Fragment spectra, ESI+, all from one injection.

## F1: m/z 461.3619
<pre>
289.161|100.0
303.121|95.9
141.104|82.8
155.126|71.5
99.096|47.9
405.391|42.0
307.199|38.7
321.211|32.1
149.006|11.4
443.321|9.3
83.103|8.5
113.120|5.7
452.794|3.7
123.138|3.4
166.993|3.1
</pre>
Ion formula C29H49O4+; adduct and structure open. A better scan would help confirm this. Some main peaks are unassigned, so the spectrum may be mixed. It comes off at 1104 s.

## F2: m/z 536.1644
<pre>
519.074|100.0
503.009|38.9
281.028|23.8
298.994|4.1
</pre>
Likely siloxane background ion. A better scan would help confirm this. (p = 0.93). It comes off at 1120 s.

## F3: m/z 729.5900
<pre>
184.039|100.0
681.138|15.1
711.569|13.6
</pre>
C41H82N2O6P+; most likely C41H81N2O6P as [M+H]+. No structure assigned. Class: Sphingolipids. A better scan would help confirm this. (p = 0.84). It comes off at 1123 s.

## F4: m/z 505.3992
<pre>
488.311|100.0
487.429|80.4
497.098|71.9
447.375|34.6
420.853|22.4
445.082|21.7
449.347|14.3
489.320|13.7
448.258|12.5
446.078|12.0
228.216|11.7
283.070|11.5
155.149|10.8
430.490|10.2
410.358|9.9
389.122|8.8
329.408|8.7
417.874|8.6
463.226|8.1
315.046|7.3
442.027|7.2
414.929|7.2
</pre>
Tentative composition C30H53N2O4+. A better scan would help confirm this. Some main peaks are unassigned, so the spectrum may be mixed. It comes off at 1135 s.

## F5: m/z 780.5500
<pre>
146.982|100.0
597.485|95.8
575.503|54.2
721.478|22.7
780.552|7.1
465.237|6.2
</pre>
Losses from the precursor: C3H9N to 721.478. C42H80NNaO8P+; most likely C42H80NO8P as [M+Na]+. No structure assigned. (p = 0.83). It comes off at 1137 s.

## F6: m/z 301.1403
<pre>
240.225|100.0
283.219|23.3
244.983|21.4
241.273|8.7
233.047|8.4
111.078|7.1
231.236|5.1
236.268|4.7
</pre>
Ion formula C16H22NaO4+; adduct and structure open. Another ion of the same compound would help confirm this. It comes off at 1141 s.

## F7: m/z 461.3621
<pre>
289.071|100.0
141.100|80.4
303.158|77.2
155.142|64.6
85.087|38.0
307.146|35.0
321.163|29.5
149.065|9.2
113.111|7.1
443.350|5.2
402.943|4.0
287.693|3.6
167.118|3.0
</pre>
Tentative composition C29H49O4+. A better scan would help confirm this. Some main peaks are unassigned, so the spectrum may be mixed. It comes off at 1145 s.

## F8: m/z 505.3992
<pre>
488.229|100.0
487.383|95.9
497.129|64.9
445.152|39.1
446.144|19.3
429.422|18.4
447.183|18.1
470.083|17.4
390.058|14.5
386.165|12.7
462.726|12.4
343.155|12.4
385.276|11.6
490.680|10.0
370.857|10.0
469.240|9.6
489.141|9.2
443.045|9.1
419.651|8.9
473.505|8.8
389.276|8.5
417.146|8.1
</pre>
Tentative composition C30H53N2O4+. A better scan would help confirm this. It comes off at 1155 s.

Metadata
Instrument: LTQ Velos ETD
This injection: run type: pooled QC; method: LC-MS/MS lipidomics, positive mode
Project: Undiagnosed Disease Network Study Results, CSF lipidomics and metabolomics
